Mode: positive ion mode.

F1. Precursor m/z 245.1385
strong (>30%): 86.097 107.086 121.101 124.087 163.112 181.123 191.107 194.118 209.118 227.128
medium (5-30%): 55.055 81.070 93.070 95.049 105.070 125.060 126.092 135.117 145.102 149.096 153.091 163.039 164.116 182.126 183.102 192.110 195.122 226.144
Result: Mass differences fit H2O to 227.128, 2 H2O to 209.118, 3 H2O to 191.107, CH2O2 + H2O to 181.123. Low-mass fragments fit 135.117 C10H15+, 126.092 C7H12NO+, 125.060 C7H9O2+, 124.087 C6H10N3+, 121.101 C9H13+, 107.086 C8H11+, 95.049 C6H7O+, 93.070 C7H9+, 86.097 C5H12N+, 81.070 C6H9+, 55.055 C4H7+. Commonly read as 86.097 (leucine or isoleucine immonium), though other structures fit. Observed at 183 s.

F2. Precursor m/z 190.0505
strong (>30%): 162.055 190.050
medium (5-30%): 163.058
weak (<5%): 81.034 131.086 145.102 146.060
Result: Tentatively Kynurenic acid, O=C(O)c1cc(=O)c2ccccc2[nH]1 (C10H7NO3, [M+H]+). Observed at 181 s.
Chance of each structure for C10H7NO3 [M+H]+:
  Kynurenic acid, O=C(O)c1cc(=O)c2ccccc2[nH]1: 0.51
  8-hydroxy-2-quinolinecarboxylic acid, O=C(O)c1ccc2cccc(O)c2n1: 0.07
  something else: 0.42
Peaks:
  m/z 81.034 C5H5O+ (C5H3NO2 lost)
  m/z 162.055 C9H8NO2+ (CO lost)
  m/z 190.050 C10H8NO3+ (precursor)

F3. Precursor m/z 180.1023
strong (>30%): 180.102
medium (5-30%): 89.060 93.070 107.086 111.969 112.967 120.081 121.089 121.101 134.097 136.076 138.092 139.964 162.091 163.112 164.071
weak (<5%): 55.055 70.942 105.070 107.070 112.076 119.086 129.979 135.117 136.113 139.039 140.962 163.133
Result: The ion is C10H14NO2+. A better scan would help confirm this. Observed at 182 s.
Peaks:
  m/z 55.055 C4H7+ (C6H7NO2 lost)
  m/z 93.070 C7H9+ (C3H5NO2 lost)
  m/z 105.070 C8H9+ (C2H5NO2 lost)
  m/z 107.086 C8H11+ (C2H3NO2 lost)
  m/z 112.076 C6H10NO+ (C4H4O lost)
  m/z 119.086 C9H11+ (CH3NO2 lost)
  m/z 120.081 C8H10N+ (C2H4O2 lost)
  m/z 121.089 C8H11N+•
  m/z 121.101 C9H13+ (CHNO2 lost)
  m/z 134.097 C9H12N+ (CH2O2 lost)
  m/z 136.076 C8H10NO+ (C2H4O lost)
  m/z 136.113 C9H14N+ (CO2 lost)
  m/z 138.092 C8H12NO+ (C2H2O lost)
  m/z 162.091 C10H12NO+ (H2O lost)
  m/z 164.071 C9H10NO2+ (CH4 lost)
  m/z 180.102 C10H14NO2+ (precursor)

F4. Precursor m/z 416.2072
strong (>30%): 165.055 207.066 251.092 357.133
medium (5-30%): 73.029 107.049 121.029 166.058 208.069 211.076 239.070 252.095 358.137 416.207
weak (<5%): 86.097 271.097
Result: Best ion formula, uncertain: C23H30NO6+. Observed at 183 s.
Peaks:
  m/z 73.029 C3H5O2+
  m/z 107.049 C7H7O+
  m/z 121.029 C7H5O2+
  m/z 165.055 C9H9O3+
  m/z 207.066 C11H11O4+
  m/z 211.076 C14H11O2+
  m/z 239.070 C15H11O3+ (C8H19NO3 lost)
  m/z 251.092 C13H15O5+ (C10H15NO lost)
  m/z 271.097 C16H15O4+ (C7H15NO2 lost)
  m/z 357.133 C20H21O6+ (C3H9N lost)
  m/z 416.207 C23H30NO6+ (precursor)

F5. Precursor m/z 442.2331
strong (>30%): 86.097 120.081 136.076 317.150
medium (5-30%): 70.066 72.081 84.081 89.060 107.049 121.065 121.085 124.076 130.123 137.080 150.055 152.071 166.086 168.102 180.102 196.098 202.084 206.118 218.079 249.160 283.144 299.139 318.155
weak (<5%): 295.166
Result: Ion C24H32N3O5+, likely [M+H]+ of C24H31N3O5; structure open. Observed at 183 s.
Chance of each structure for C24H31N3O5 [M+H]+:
  Tyr-Phe-Leu, CC(C)CC(NC(=O)C(Cc1ccccc1)NC(=O)C(N)Cc1ccc(O)cc1)C(=O)O: 0.08
  Phe-Tyr-Leu, CC(C)CC(NC(=O)C(Cc1ccc(O)cc1)NC(=O)C(N)Cc1ccccc1)C(=O)O: 0.04
  something else: 0.88
Peaks:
  m/z 70.066 C4H8N+
  m/z 72.081 C4H10N+
  m/z 84.081 C5H10N+
  m/z 86.097 C5H12N+
  m/z 107.049 C7H7O+
  m/z 120.081 C8H10N+
  m/z 121.065 C8H9O+
  m/z 124.076 C7H10NO+
  m/z 130.123 C7H16NO+
  m/z 136.076 C8H10NO+
  m/z 150.055 C8H8NO2+
  m/z 152.071 C8H10NO2+
  m/z 166.086 C9H12NO2+
  m/z 168.102 C9H14NO2+
  m/z 180.102 C10H14NO2+
  m/z 196.098 C10H14NO3+
  m/z 206.118 C12H16NO2+
  m/z 249.160 C14H21N2O2+ (C10H11NO3 lost)
  m/z 283.144 C17H19N2O2+ (C7H13NO3 lost)
  m/z 295.166 C15H23N2O4+ (C9H9NO lost)
  m/z 299.139 C17H19N2O3+ (C7H13NO2 lost)
  m/z 317.150 C17H21N2O4+ (C7H11NO lost)

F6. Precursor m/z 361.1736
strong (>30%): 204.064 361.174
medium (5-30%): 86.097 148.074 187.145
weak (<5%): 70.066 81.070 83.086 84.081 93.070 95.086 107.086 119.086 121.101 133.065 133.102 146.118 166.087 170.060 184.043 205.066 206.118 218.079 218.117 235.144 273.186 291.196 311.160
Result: Best ion formula, uncertain: C17H26N2NaO5+. Another ion of the same compound would help confirm this. Observed at 183 s.
Peaks:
  m/z 70.066 C4H8N+
  m/z 81.070 C6H9+
  m/z 84.081 C5H10N+
  m/z 86.097 C5H12N+
  m/z 93.070 C7H9+
  m/z 95.086 C7H11+
  m/z 107.086 C8H11+
  m/z 119.086 C9H11+
  m/z 121.101 C9H13+
  m/z 133.065 C9H9O+
  m/z 146.118 C7H16NO2+
  m/z 148.074 C7H11NNaO+
  m/z 166.087 C9H12NO2+ (C8H14NNaO3 lost)
  m/z 187.145 C9H19N2O2+ (C8H7NaO3 lost)
  m/z 204.064 C9H11NNaO3+ (C8H15NO2 lost)
  m/z 206.118 C12H16NO2+ (C5H10NNaO3 lost)
  m/z 235.144 C13H19N2O2+ (C4H7NaO3 lost)
  m/z 361.174 C17H26N2NaO5+ (precursor)

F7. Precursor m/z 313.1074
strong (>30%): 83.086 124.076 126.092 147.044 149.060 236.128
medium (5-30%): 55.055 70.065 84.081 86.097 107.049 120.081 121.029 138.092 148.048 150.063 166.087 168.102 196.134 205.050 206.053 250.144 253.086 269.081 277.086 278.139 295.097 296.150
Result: Ion C18H17O5+, likely [M+H]+ of C18H16O5; structure open. Observed at 181 s.
Peaks:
  m/z 55.055 C4H7+
  m/z 83.086 C6H11+
  m/z 107.049 C7H7O+
  m/z 121.029 C7H5O2+ (C11H12O3 lost)
  m/z 147.044 C9H7O2+ (C9H10O3 lost)
  m/z 149.060 C9H9O2+ (C9H8O3 lost)
  m/z 205.050 C11H9O4+ (C7H8O lost)
  m/z 253.086 C16H13O3+ (C2H4O2 lost)
  m/z 269.081 C16H13O4+ (C2H4O lost)
  m/z 277.086 C18H13O3+ (2 H2O lost)
  m/z 295.097 C18H15O4+ (H2O lost)

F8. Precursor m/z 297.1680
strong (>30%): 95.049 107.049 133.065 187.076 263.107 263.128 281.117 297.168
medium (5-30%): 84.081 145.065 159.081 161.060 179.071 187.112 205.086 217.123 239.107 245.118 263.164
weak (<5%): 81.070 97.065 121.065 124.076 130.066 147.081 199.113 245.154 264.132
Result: Best ion formula, uncertain: C14H26NaO5+. The call may need more than this one scan. Observed at 182 s.

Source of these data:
Organism or sample type: Homo sapiens
Mass spectrometer: Q Exactive
Sample: extract: methanol-water (1:1); material: feces; material form: lyophilized; method: Q Exactive, C18 reverse phase, positive mode; treatment: omnivore diet
Data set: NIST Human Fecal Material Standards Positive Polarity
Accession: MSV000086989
